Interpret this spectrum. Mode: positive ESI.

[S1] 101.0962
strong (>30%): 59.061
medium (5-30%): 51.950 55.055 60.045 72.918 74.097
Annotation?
Best ion formula, uncertain: C6H13O+. This scan alone may not settle the call. Some main peaks are unassigned, so the spectrum may be mixed. Eluted at 11.1 min.

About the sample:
Listed for the study as a whole: Bacteria, Fungi
Mass spectrometer: Q Exactive Plus
Material: building material coupon swab
Setting: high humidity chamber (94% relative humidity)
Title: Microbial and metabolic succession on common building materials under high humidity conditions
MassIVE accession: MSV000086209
